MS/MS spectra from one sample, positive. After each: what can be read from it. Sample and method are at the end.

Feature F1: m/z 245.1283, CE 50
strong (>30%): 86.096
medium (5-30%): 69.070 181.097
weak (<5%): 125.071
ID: [M+H]+ of C14H16N2O2; a weak lead is cyclo(L-Phe-D-Pro), O=C1NC(Cc2ccccc2)C(=O)N2CCCC12 or something close to it. (p = 0.64) The spectrum may be mixed. RT = 1.4 min.
Candidates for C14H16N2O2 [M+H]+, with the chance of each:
- cyclo(L-Phe-D-Pro), O=C1NC(Cc2ccccc2)C(=O)N2CCCC12: 44%
- not listed: 56%
Peak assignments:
- 69.070 C5H9+
- 86.096 C5H12N+
- 181.097 C9H13N2O2+ (loss of C5H4)

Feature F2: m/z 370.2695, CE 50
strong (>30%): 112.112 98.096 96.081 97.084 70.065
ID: Likely formula C19H35N3O4 ([M+H]+, ion C19H36N3O4+). (p = 0.88). RT = 1.5 min.
Peak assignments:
- 70.065 C4H8N+
- 96.081 C6H10N+
- 98.096 C6H12N+
- 112.112 C7H14N+

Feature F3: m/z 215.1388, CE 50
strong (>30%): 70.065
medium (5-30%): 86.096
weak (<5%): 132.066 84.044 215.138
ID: [M+H]+ of C10H18N2O3; probably H-Pro-Val-OH, CC(C)C(NC(=O)C1CCCN1)C(=O)O or a near isomer. (p = 0.78). RT = 1.5 min.
Candidates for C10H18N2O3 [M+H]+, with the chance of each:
- H-Pro-Val-OH, CC(C)C(NC(=O)C1CCCN1)C(=O)O: 78%
- not listed: 22%
Peak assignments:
- 70.065 C4H8N+
- 86.096 C5H12N+
- 132.066 C5H10NO3+ (loss of C5H9N)
- 215.138 C10H19N2O3+ precursor

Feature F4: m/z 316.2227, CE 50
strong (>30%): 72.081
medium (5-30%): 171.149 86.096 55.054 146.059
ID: [M+H]+ of C15H29N3O4; probably CC(C)C(N)C(=O)NC(C(=O)NC(C(=O)O)C(C)C)C(C)C or a near isomer. (p = 0.77). RT = 1.5 min.
Candidates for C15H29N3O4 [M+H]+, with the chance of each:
- CC(C)C(N)C(=O)NC(C(=O)NC(C(=O)O)C(C)C)C(C)C: 77%
- not listed: 23%
Peak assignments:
- 55.054 C4H7+
- 72.081 C4H10N+
- 86.096 C5H12N+
- 146.059 C9H8NO+
- 171.149 C9H19N2O+

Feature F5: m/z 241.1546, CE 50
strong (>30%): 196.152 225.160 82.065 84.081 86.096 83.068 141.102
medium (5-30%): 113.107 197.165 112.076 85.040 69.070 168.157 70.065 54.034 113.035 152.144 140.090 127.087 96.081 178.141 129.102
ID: Likely formula C12H20N2O3 ([M+H]+, ion C12H21N2O3+). (p = 0.82). RT = 1.5 min.
Peak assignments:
- 54.034 C3H4N+
- 69.070 C5H9+
- 70.065 C4H8N+
- 82.065 C5H8N+
- 84.081 C5H10N+
- 85.040 C3H5N2O+
- 86.096 C5H12N+
- 96.081 C6H10N+
- 112.076 C6H10NO+
- 113.035 C4H5N2O2+
- 113.107 C6H13N2+
- 127.087 C6H11N2O+
- 129.102 C6H13N2O+
- 141.102 C7H13N2O+
- 152.144 C10H18N+ (loss of C2H3NO3)
- 197.165 C11H21N2O+ (loss of CO2)

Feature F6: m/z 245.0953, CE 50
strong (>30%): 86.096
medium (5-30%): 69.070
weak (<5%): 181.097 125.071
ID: Likely formula C10H16N2O3S ([M+H]+, ion C10H17N2O3S+). (p = 0.76) The spectrum may be mixed. RT = 1.5 min.
Candidates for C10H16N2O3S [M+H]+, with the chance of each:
- Cyclo(L-Pro-OMet), C[S+]([O-])CCC1NC(=O)C2CCCN2C1=O: 15%
- not listed: 85%
Peak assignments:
- 69.070 C5H9+
- 86.096 C5H12N+
- 181.097 C9H13N2O2+ (loss of CH4OS)

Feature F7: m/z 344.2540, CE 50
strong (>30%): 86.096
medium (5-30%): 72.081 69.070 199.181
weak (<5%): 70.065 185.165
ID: [M+H]+ of C17H33N3O4; a weak lead is Leu-Ile-Val, CCC(C)C(NC(=O)C(N)CC(C)C)C(=O)NC(C(=O)O)C(C)C or something close to it. (p = 0.52). RT = 1.5 min.
Candidates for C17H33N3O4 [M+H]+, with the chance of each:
- Ile-Ile-Val, CCC(C)C(N)C(=O)NC(C(=O)NC(C(=O)O)C(C)C)C(C)CC: 18%
- Leu-Ile-Val, CCC(C)C(NC(=O)C(N)CC(C)C)C(=O)NC(C(=O)O)C(C)C: 7%
- Ile-Leu-Val, CCC(C)C(N)C(=O)NC(CC(C)C)C(=O)NC(C(=O)O)C(C)C: 7%
- Leu-Leu-Val, CC(C)CC(N)C(=O)NC(CC(C)C)C(=O)NC(C(=O)O)C(C)C: 5%
- not listed: 63%
Peak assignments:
- 69.070 C5H9+
- 70.065 C4H8N+
- 72.081 C4H10N+
- 86.096 C5H12N+
- 185.165 C10H21N2O+
- 199.181 C11H23N2O+

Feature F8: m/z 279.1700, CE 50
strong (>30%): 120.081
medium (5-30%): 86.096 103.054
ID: [M+H]+ of C15H22N2O3; a weak lead is H-Phe-Leu-OH, CC(C)CC(NC(=O)C(N)Cc1ccccc1)C(=O)O or something close to it. (p = 0.55). RT = 1.5 min.
Peak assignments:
- 86.096 C5H12N+
- 103.054 C8H7+
- 120.081 C8H10N+

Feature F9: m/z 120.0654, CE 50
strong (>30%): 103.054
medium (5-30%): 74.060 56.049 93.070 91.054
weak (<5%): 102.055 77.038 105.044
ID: Ion formula C4H10NO3+; adduct and structure open. The spectrum may be mixed. RT = 1.5 min

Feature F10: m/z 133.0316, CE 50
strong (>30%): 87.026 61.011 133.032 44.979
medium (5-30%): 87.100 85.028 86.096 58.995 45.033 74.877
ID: Precursor loses CH2O2 to 87.026, CH4S to 85.028. Small ions: 85.028 C4H5O2+, 45.033 C2H5O+. No formula scored well. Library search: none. RT = 1.5 min

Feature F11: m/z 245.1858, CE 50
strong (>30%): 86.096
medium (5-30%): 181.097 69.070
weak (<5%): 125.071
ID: [M+H]+ of C12H24N2O3; a weak lead is H-Leu-Ile-OH, CCC(C)C(NC(=O)C(N)CC(C)C)C(=O)O or something close to it. Class: Carboxylic acids and derivatives. (p = 0.57). RT = 1.5 min.
Peak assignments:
- 69.070 C5H9+
- 86.096 C5H12N+

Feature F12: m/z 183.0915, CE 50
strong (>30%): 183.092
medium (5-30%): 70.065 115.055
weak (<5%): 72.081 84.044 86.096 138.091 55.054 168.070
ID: Ion formula C12H11N2+; adduct and structure open. RT = 1.5 min

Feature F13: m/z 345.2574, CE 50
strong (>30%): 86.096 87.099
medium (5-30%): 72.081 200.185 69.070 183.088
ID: [M+H]+ of C17H33N3O4; a weak lead is Leu-Ile-Val, CCC(C)C(NC(=O)C(N)CC(C)C)C(=O)NC(C(=O)O)C(C)C or something close to it. The selected precursor is its M+1 isotope peak. (p = 0.51). RT = 1.5 min

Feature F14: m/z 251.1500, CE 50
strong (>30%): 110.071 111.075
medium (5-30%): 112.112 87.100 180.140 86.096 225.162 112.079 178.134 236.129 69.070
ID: Ion formula probably C12H19N4O2+. (p = 0.82). RT = 1.4 min.
Peak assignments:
- 69.070 C5H9+
- 86.096 C5H12N+
- 110.071 C5H8N3+
- 112.112 C7H14N+
- 178.134 C10H16N3+ (loss of C2H3NO2)

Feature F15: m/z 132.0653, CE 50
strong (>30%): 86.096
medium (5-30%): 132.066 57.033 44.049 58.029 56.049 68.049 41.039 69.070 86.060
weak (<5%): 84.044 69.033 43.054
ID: Ion formula C5H10NO3+; adduct and structure open. Much of the strong signal is not assigned to this ion. The spectrum may be mixed. RT = 1.5 min

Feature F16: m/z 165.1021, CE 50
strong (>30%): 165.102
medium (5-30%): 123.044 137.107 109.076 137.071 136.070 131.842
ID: Likely formula C9H12N2O ([M+H]+, ion C9H13N2O+). (p = 0.74). RT = 1.5 min.
Candidates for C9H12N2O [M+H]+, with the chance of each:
- 5-cyclopropyl-1-ethylpyrazole-3-carbaldehyde, CCn1nc(C=O)cc1C1CC1: 14%
- 1-(1-ethylimidazol-2-yl)cyclopropane-1-carbaldehyde, CCn1ccnc1C1(C=O)CC1: 6%
- 3-cyclopropyl-1-ethylpyrazole-4-carbaldehyde, CCn1cc(C=O)c(C2CC2)n1: 4%
- not listed: 76%
Peak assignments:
- 109.076 C6H9N2+ (loss of C3H4O)
- 137.071 C7H9N2O+ (loss of C2H4)
- 137.107 C8H13N2+ (loss of CO)
- 165.102 C9H13N2O+ precursor

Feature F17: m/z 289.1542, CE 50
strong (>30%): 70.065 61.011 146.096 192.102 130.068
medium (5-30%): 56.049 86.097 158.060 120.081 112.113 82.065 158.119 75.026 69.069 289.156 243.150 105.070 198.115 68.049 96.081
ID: Likely formula C16H20N2O3 ([M+H]+, ion C16H21N2O3+). Class: Carboxylic acids and derivatives. (p = 0.89). RT = 1.5 min.
Peak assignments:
- 56.049 C3H6N+
- 68.049 C4H6N+
- 69.069 C5H9+
- 70.065 C4H8N+
- 82.065 C5H8N+
- 86.097 C5H12N+
- 96.081 C6H10N+
- 105.070 C8H9+
- 112.113 C7H14N+
- 120.081 C8H10N+
- 146.096 C10H12N+
- 158.060 C10H8NO+
- 192.102 C11H14NO2+ (loss of C5H7NO)
- 243.150 C15H19N2O+ (loss of CH2O2)
- 289.156 C16H21N2O3+ precursor

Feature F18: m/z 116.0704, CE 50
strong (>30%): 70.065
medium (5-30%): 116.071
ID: C5H9NO2, seen as [M+H]+; assigned to Proline, O=C(O)C1CCCN1. This scan alone may not settle the call. (p = 0.90). RT = 1.5 min.
Candidates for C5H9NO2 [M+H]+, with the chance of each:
- Proline, O=C(O)C1CCCN1: 90%
- not listed: 10%
Peak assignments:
- 70.065 C4H8N+ pyrrolinium (proline/pyrrolidine immonium)
- 116.071 C5H10NO2+ precursor

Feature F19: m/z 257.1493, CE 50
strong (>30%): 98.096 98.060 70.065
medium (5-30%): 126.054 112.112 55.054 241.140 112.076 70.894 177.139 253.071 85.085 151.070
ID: Likely formula C12H20N2O4 ([M+H]+, ion C12H21N2O4+). Class: Carboxylic acids and derivatives. (p = 0.85). RT = 1.5 min.
Peak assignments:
- 55.054 C4H7+
- 70.065 C4H8N+
- 98.060 C5H8NO+
- 98.096 C6H12N+
- 112.076 C6H10NO+
- 112.112 C7H14N+
- 126.054 C6H8NO2+
- 177.139 C11H17N2+ (loss of CH4O4)

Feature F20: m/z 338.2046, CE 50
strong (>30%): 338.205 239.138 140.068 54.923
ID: Ion formula C15H29N3NaO4+; adduct and structure open. This scan alone may not settle the call. RT = 1.4 min

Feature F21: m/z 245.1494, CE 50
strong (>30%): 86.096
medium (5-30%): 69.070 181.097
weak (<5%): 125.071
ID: Likely formula C11H20N2O4 ([M+H]+, ion C11H21N2O4+). (p = 0.89) The spectrum may be mixed. RT = 1.5 min.
Peak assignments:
- 69.070 C5H9+
- 86.096 C5H12N+
- 125.071 C6H9N2O+
- 181.097 C9H13N2O2+ (loss of C2H8O2)

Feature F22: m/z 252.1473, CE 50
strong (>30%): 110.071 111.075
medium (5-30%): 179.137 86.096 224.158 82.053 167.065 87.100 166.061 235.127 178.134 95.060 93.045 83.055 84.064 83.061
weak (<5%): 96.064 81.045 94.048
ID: Small ions: 110.071 C5H8N3+, 95.060 C5H7N2+, 93.045 C5H5N2+, 86.096 C5H12N+. Often a marker: 110.071 (histidine immonium), 86.096 (leucine or isoleucine immonium); isomers are possible. No formula scored well. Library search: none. The spectrum may be mixed. RT = 1.5 min

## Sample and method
Species: Escherichia coli
Mass spectrometer: Thermo Orbitrap Exploris 240
Time: 4 h
Dose: 4x MIC
Strain: clinical isolate
Material: culture supernatant
Study: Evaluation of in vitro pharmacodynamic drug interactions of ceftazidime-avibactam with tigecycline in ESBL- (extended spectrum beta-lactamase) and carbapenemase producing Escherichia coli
